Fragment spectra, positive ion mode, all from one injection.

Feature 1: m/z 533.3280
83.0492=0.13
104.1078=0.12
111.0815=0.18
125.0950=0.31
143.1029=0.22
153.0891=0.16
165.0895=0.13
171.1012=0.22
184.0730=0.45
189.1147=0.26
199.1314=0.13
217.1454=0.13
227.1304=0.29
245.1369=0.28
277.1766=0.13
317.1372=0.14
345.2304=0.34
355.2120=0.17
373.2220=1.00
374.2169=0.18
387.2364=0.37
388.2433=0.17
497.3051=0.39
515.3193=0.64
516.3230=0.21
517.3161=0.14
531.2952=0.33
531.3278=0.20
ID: Precursor loses 2 H2O to 497.3051. By mass alone: 111.0815 C7H11O+, 104.1078 C5H14NO+. Eluted at 5.1 min.

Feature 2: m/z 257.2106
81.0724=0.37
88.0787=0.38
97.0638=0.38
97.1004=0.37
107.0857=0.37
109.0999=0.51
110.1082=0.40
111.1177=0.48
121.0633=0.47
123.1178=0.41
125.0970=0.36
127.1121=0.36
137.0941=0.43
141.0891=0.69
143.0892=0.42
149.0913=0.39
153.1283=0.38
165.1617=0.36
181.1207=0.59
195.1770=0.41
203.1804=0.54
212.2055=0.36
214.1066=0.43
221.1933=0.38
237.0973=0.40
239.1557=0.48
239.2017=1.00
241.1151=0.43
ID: Best ion formula, uncertain: C15H29O3+. Eluted at 5.2 min.

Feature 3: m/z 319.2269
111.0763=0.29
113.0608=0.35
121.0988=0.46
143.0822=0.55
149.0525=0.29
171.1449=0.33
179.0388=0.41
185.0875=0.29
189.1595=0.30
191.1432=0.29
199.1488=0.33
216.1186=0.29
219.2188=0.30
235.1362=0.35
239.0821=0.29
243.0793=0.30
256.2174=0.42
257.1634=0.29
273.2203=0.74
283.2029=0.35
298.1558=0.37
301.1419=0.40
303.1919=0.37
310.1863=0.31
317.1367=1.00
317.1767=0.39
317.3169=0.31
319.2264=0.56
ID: Ion formula C20H31O3+; adduct and structure open. Much of the strong signal is not assigned to this ion. Eluted at 5.1 min.

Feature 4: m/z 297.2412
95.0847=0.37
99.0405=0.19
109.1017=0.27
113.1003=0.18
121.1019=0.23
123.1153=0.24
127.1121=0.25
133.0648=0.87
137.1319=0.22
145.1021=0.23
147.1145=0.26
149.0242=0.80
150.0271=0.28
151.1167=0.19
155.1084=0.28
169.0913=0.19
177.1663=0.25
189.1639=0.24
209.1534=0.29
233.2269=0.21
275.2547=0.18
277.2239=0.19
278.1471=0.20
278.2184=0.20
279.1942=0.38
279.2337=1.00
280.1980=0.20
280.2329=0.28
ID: Ion formula C18H33O3+; adduct and structure open. A better scan would help confirm this. Eluted at 5.2 min.

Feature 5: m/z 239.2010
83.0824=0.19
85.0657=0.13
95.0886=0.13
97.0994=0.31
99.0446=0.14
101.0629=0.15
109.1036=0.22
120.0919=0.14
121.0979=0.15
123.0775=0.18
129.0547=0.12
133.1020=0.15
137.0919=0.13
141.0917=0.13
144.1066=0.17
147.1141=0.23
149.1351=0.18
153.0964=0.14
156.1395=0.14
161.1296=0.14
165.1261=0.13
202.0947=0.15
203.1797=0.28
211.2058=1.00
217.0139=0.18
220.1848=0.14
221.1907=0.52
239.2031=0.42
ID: Ion formula C15H27O2+; adduct and structure open. Much of the strong signal is not assigned to this ion. Eluted at 5.2 min.

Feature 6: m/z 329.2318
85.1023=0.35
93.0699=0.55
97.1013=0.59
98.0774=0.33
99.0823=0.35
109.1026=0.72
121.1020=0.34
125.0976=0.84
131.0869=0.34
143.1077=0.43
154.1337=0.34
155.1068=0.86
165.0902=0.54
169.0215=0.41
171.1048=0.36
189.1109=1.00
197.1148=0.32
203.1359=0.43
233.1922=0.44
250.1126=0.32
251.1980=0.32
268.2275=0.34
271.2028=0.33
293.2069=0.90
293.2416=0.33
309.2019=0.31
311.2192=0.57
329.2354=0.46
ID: Best ion formula, uncertain: C18H33O5+. A better scan would help confirm this. Eluted at 5.3 min.

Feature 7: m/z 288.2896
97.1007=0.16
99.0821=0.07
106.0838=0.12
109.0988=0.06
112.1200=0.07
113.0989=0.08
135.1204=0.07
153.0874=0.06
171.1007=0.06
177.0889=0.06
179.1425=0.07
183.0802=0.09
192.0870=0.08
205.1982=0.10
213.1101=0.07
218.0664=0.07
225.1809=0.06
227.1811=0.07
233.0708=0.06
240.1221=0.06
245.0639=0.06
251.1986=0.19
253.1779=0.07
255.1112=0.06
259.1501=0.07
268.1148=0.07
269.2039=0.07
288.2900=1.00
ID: Best ion formula, uncertain: C17H38NO2+. Eluted at 5.3 min.

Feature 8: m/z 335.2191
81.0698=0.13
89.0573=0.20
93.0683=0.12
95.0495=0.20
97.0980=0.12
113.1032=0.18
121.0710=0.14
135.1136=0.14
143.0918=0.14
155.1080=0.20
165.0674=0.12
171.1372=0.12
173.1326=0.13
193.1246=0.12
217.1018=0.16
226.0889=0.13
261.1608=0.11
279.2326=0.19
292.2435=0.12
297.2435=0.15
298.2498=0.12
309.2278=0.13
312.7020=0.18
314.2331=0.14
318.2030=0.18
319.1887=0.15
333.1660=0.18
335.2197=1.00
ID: Best ion formula, uncertain: C18H32NaO4+. A better scan would help confirm this. Eluted at 5.2 min.

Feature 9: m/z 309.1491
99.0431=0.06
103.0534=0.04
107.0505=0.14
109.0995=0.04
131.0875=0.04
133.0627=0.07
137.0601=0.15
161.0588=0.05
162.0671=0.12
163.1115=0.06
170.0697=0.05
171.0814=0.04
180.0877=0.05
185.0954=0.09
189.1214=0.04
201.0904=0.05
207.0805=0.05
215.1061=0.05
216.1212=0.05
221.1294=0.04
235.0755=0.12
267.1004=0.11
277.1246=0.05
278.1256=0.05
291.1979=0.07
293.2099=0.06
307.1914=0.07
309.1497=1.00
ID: Best ion formula, uncertain: C20H21O3+. Eluted at 5.1 min.

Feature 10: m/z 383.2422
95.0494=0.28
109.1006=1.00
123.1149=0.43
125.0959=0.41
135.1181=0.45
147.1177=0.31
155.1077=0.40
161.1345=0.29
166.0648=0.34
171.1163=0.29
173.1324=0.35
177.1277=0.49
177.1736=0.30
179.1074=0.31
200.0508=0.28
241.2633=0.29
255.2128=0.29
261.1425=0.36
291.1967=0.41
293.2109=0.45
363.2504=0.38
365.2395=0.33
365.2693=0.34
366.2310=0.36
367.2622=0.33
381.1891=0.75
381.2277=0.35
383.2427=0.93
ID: By mass alone: 173.1324 C13H17+, 171.1163 C13H15+, 155.1077 C9H15O2+, 147.1177 C11H15+, 109.1006 C8H13+, 95.0494 C6H7O+. Eluted at 5.3 min.

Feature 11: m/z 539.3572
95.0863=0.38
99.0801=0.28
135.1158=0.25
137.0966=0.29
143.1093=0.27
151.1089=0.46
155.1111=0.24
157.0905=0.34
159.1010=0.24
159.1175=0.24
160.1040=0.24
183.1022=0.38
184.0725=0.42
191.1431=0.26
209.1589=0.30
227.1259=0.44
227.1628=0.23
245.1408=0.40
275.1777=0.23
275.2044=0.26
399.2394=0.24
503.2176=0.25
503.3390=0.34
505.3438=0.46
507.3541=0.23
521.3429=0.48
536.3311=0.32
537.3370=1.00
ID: By mass alone: 159.1175 C12H15+, 137.0966 C9H13O+, 95.0863 C7H11+. Eluted at 5.2 min.

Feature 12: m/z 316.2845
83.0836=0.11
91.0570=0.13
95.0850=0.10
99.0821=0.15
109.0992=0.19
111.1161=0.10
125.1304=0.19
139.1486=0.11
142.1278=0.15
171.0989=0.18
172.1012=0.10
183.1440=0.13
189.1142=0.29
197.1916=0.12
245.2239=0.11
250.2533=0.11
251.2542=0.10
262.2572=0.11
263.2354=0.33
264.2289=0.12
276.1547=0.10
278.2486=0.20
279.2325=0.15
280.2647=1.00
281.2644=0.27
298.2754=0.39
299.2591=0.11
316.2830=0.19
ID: Ion formula C18H38NO3+; adduct and structure open. Eluted at 5.3 min.

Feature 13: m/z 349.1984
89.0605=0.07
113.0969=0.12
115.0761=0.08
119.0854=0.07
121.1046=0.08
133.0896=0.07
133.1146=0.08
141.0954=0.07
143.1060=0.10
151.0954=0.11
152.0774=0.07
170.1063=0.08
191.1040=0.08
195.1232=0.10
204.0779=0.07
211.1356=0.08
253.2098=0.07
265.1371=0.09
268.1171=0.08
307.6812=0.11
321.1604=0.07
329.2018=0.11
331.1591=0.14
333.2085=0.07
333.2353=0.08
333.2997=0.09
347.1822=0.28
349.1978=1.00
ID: Ion formula C18H30NaO5+; adduct and structure open. Another ion of the same compound would help confirm this. Eluted at 5.1 min.

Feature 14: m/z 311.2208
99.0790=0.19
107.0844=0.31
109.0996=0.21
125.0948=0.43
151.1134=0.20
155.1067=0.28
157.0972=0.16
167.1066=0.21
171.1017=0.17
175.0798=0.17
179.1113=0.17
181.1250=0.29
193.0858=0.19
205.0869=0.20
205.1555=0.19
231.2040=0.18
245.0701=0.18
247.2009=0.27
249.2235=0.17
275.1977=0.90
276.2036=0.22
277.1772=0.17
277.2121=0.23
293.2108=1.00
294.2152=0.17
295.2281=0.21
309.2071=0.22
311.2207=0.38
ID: Ion formula C18H31O4+; adduct and structure open. A better scan would help confirm this. Eluted at 5.2 min.

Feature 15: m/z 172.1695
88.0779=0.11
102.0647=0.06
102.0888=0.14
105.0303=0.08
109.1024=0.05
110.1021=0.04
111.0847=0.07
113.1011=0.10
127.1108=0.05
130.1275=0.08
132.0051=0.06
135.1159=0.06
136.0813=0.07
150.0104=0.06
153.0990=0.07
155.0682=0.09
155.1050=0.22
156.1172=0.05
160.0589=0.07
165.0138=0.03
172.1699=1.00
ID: Best ion formula, uncertain: C10H22NO+. Eluted at 5.1 min.

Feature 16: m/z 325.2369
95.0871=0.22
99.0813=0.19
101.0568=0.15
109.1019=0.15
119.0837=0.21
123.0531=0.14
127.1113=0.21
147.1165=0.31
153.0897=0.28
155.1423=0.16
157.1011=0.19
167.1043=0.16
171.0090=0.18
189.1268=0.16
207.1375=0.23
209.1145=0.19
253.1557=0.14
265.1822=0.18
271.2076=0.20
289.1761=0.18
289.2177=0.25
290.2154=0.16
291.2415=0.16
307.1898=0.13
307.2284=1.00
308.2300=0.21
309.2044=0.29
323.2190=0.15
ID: Best ion formula, uncertain: C19H33O4+. Eluted at 5.2 min.

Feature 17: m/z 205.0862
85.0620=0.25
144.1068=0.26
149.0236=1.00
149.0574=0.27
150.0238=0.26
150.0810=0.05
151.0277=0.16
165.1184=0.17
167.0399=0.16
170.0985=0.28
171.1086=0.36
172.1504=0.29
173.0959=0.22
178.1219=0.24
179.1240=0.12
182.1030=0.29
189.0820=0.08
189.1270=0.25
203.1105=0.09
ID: Best ion formula, uncertain: C12H13O3+. Much of the strong signal is not assigned to this ion. Eluted at 5.1 min.

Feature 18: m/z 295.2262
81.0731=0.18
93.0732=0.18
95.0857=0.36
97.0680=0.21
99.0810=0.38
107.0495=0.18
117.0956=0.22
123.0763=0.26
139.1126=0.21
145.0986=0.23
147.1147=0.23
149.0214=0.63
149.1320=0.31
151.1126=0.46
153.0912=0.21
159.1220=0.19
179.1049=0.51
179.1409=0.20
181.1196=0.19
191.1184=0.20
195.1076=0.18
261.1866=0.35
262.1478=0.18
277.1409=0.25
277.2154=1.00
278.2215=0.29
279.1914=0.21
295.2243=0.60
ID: Precursor loses H2O to 277.2154. By mass alone: 151.1126 C10H15O+, 149.1320 C11H17+, 139.1126 C9H15O+, 107.0495 C7H7O+, 99.0810 C6H11O+, 95.0857 C7H11+. Eluted at 5.3 min.

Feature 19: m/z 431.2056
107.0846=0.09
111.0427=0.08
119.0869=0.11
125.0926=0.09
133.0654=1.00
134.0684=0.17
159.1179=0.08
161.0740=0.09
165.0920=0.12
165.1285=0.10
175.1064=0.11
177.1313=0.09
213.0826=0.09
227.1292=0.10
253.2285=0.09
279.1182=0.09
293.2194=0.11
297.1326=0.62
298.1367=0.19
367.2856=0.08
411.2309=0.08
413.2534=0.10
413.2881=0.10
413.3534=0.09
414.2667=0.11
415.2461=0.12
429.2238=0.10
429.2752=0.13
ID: Best ion formula, uncertain: C24H31O7+. A better scan would help confirm this. Confidence 0.73. Eluted at 5.2 min.

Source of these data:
Listed for the study as a whole: Homo sapiens, environmental samples
Instrument: maXis
Preparation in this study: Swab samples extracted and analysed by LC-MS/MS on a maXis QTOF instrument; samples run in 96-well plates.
Sample metadata: material: house floor surface
Dataset: Amazon skin and environmental samples
Accession: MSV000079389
